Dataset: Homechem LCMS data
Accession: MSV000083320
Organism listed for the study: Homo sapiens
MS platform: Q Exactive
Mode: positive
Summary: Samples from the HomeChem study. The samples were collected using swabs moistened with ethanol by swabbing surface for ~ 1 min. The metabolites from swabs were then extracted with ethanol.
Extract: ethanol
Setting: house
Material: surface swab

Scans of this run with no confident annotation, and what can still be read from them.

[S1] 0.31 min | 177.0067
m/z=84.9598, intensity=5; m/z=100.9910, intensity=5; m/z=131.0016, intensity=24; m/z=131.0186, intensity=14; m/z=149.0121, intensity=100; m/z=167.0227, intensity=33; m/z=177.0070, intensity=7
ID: Reads as metal adduct ion. A better scan would help confirm this. (p = 0.95)

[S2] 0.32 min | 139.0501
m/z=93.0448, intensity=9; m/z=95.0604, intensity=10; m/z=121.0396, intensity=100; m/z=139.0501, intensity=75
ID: Likely Urocanic acid, O=C(O)C=Cc1cnc[nH]1 (C6H6N2O2, [M+H]+). Likely class: Azoles. (p = 0.81).
Ranked candidates for C6H6N2O2 [M+H]+: 81% Urocanic acid, O=C(O)C=Cc1cnc[nH]1 | 19% none of these
Peaks: 139.0501: C6H7N2O2+ (precursor) | 121.0396: C6H5N2O+ (H2O lost) | 95.0604: C5H7N2+ (CO2 lost) | 93.0448: C5H5N2+ (CH2O2 lost)

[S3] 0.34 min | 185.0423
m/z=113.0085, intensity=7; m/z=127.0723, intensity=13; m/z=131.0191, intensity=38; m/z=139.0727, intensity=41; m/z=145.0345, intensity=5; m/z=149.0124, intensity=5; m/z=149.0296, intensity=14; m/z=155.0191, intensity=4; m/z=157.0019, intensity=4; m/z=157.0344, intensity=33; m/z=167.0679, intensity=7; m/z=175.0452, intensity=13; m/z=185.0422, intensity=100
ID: The ion is C6H10NaO5+. This ion alone may not settle the call.

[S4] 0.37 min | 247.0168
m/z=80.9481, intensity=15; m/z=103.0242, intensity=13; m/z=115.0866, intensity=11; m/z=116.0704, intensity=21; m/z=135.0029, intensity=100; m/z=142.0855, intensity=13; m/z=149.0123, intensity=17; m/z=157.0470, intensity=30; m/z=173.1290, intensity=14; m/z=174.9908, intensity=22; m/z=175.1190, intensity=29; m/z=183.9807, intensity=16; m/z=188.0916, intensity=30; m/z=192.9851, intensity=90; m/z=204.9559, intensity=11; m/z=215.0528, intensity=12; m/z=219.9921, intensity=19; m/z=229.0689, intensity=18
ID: Losses from the precursor: 3 H2O to 192.9851.

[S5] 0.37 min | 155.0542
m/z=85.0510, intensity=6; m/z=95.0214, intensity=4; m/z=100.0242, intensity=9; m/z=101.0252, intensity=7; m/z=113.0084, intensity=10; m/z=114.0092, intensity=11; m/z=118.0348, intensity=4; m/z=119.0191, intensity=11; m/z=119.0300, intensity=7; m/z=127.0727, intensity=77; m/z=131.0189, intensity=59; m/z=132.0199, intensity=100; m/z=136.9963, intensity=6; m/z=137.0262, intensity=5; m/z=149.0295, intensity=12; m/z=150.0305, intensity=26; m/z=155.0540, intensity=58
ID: Best ion formula, uncertain: C3H8N4NaO2+. A better scan would help confirm this. Some main peaks are unassigned, so the spectrum may be mixed.

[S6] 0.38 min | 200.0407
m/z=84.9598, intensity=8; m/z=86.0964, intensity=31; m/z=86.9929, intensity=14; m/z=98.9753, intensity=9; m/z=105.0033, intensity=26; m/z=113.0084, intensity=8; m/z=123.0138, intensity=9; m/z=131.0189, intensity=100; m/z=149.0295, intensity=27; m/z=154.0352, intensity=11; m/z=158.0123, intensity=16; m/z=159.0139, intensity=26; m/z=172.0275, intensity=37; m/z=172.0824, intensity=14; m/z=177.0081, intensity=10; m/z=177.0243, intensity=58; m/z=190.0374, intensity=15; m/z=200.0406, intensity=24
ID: Losses from the precursor: CH2O2 to 154.0352.

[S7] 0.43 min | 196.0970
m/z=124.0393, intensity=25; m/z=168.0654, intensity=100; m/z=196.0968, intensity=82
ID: Ion C10H14NO3+, likely [M]+ of C10H14NO3; structure open. (p = 0.84).
Ranked candidates for C10H14NO3 [M]+: 17% CCOC(=O)c1ccc[n+](CCO)c1 (in silico) | 4% CCOC(=O)c1cc[n+](CCO)cc1 (in silico) | 79% none of these
Peaks: 196.0968: C10H14NO3+ (precursor) | 168.0654: C8H10NO3+ (C2H4 lost) | 124.0393: C6H6NO2+ (C4H8O lost)

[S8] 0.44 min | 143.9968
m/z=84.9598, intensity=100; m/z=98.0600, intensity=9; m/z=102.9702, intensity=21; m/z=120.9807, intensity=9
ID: Reads as inorganic or metal-containing ion. (p = 0.80)

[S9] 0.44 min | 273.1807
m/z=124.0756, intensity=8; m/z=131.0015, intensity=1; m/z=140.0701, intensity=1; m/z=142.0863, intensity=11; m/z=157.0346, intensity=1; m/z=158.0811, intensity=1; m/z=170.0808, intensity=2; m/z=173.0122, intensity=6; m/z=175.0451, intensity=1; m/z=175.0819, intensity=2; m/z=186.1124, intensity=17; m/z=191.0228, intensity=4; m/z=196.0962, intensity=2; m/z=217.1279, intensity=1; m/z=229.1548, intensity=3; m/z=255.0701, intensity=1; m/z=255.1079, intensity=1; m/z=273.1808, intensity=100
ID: The ion is C13H25N2O4+. A better scan would help confirm this. (p = 0.97).
Peaks: 273.1808: C13H25N2O4+ (precursor) | 229.1548: C11H21N2O3+ (C2H4O lost) | 196.0962: C10H14NO3+ (C3H11NO lost) | 186.1124: C9H16NO3+ (C4H9NO lost) | 170.0808: C8H12NO3+ | 158.0811: C7H12NO3+ | 142.0863: C7H12NO2+ | 140.0701: C7H10NO2+ | 124.0756: C7H10NO+

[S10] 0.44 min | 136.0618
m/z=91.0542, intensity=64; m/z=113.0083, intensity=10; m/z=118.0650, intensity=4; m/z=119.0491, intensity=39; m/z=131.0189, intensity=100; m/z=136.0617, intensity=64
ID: The ion is C5H6N5+. Some main peaks are unassigned, so the spectrum may be mixed.

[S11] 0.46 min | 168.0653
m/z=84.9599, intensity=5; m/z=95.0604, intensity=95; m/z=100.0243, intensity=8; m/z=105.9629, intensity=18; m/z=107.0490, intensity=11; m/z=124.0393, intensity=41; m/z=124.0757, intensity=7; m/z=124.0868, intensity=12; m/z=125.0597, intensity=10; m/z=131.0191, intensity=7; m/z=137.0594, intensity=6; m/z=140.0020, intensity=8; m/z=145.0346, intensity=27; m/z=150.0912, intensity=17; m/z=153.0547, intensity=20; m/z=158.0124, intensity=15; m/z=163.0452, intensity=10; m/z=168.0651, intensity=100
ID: Best ion formula, uncertain: C8H10NO3+. Possibly formed in the source.

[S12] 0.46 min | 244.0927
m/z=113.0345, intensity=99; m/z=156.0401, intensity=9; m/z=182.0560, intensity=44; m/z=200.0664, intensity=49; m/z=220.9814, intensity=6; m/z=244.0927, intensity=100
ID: Best ion formula, uncertain: C9H14N3O5+. A better scan would help confirm this. (p = 0.75).
Peaks: 244.0927: C9H14N3O5+ (precursor) | 200.0664: C7H10N3O4+ (C2H4O lost) | 182.0560: C7H8N3O3+ (C2H6O2 lost) | 156.0401: C5H6N3O3+ (C4H8O2 lost) | 113.0345: C4H5N2O2+

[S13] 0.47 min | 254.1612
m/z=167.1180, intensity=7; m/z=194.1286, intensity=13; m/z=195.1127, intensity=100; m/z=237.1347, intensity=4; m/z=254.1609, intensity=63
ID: Tentatively Verpacamide A, NC(N)=NCCCC1NC(=O)C2CCCN2C1=O or a related isomer (C11H19N5O2, [M+H]+). Likely class: Carboxylic acids and derivatives. (p = 0.60).
Ranked candidates for C11H19N5O2 [M+H]+: 60% Verpacamide A, NC(N)=NCCCC1NC(=O)C2CCCN2C1=O | 40% none of these
Peaks: 254.1609: C11H20N5O2+ (precursor) | 237.1347: C11H17N4O2+ (NH3 lost) | 195.1127: C10H15N2O2+ (CH5N3 lost) | 194.1286: C10H16N3O+ (CH4N2O lost) | 167.1180: C9H15N2O+ (C2H5N3O lost)

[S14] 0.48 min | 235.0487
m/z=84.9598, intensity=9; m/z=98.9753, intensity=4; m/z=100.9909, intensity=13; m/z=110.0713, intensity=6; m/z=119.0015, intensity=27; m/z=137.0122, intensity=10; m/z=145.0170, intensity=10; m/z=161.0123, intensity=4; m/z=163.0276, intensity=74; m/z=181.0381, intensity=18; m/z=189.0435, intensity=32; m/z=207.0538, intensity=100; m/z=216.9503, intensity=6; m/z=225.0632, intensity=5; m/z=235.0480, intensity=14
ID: Reads as metal adduct ion. (p = 0.90)

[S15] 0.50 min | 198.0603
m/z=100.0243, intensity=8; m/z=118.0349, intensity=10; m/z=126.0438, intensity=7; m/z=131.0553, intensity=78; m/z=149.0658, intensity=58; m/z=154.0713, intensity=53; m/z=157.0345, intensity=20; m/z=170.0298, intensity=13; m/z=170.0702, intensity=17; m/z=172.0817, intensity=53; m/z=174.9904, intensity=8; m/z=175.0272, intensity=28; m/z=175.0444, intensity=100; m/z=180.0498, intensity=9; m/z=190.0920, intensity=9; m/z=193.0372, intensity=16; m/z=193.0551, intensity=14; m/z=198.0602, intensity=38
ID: Losses from the precursor: C2H4 to 170.0298, CO2 to 154.0713.

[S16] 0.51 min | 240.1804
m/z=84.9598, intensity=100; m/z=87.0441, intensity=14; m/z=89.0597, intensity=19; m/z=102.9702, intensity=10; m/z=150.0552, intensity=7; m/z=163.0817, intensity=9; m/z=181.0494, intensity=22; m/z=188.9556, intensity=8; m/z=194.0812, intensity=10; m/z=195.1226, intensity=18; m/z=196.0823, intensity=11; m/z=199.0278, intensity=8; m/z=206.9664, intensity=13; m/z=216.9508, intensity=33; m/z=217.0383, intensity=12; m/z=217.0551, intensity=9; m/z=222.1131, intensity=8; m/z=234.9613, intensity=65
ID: Best ion formula, uncertain: C10H26NO5+. A better scan would help confirm this. Some main peaks are unassigned, so the spectrum may be mixed.

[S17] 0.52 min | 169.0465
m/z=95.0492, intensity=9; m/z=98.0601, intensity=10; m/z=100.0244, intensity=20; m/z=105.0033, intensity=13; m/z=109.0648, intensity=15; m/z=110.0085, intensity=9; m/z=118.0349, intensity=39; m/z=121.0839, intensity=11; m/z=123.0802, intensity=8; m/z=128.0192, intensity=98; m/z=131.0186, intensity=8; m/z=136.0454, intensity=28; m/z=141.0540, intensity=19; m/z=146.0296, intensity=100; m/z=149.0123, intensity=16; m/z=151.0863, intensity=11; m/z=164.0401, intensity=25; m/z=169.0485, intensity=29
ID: Likely magnesium adduct ion: MgC5H9N2O3+. (p = 0.85)

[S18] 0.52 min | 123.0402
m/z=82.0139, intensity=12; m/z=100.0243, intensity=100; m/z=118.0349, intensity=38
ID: Likely magnesium adduct ion: MgC4H7N2O+. (p = 0.89)

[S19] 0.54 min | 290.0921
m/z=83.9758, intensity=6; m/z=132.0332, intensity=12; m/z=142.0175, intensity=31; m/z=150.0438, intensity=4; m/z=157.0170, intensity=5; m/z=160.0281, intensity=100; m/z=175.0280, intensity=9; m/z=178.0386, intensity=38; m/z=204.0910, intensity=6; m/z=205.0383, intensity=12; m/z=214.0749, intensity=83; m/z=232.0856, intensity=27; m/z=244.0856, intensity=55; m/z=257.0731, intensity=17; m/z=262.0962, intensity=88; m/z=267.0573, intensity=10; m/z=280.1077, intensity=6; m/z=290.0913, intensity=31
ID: Reads as metal adduct ion. (p = 0.71)

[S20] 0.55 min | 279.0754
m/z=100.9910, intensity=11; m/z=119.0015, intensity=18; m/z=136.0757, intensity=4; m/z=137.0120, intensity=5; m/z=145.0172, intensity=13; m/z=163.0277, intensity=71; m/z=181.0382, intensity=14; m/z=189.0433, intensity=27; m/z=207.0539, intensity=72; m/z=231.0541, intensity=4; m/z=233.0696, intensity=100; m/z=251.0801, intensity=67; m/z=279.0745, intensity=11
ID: Reads as metal adduct ion. (p = 0.60)

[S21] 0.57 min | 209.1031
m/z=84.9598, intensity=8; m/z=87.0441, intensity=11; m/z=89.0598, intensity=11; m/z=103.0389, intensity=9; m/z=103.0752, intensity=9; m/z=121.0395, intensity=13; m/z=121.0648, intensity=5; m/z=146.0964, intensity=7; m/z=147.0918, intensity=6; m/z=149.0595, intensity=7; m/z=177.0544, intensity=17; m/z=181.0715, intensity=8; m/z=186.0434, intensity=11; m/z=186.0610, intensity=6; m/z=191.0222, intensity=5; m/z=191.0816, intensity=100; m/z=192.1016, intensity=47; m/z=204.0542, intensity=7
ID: Low-mass fragments fit 147.0918 C9H11N2+, 146.0964 C10H12N+, 103.0752 C5H11O2+, 103.0389 C4H7O3+, 89.0598 C4H9O2+, 87.0441 C4H7O2+.

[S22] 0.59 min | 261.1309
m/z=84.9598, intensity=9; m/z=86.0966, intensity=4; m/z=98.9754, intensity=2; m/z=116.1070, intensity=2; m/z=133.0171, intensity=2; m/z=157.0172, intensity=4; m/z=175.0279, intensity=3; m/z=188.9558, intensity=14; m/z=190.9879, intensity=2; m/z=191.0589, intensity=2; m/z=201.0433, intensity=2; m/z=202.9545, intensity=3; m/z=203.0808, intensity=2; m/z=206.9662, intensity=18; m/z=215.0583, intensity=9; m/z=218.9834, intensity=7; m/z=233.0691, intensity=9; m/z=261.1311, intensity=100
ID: Likely calcium adduct ion: CaC10H25N2OS+. (p = 0.54)

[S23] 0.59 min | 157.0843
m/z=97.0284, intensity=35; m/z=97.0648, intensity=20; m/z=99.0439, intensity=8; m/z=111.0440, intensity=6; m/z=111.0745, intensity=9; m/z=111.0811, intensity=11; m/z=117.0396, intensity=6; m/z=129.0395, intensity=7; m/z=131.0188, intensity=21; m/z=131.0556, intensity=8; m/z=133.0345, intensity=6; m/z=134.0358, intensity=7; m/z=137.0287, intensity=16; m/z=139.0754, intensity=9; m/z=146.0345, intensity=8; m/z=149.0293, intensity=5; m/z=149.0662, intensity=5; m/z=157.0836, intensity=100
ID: Low-mass fragments fit 111.0440 C6H7O2+, 99.0439 C5H7O2+, 97.0648 C6H9O+, 97.0284 C5H5O2+.

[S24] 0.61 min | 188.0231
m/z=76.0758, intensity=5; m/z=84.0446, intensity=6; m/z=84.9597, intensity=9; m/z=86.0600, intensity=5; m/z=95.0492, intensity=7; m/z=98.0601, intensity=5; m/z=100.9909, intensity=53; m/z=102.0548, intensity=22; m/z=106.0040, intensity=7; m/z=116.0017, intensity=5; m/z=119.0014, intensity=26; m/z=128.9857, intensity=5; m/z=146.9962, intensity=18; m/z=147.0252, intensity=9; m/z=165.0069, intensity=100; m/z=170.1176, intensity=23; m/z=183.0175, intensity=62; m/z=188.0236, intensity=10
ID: Likely calcium adduct ion: CaC5H10NO4+. (p = 0.84)

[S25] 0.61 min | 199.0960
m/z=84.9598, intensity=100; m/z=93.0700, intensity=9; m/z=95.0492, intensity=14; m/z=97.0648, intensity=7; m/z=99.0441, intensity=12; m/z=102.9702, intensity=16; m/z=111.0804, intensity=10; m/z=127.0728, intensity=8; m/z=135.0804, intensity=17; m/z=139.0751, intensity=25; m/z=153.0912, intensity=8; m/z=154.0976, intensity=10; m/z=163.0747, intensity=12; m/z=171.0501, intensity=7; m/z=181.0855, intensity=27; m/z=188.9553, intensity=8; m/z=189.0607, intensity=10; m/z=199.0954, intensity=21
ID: The ion is C10H15O4+.
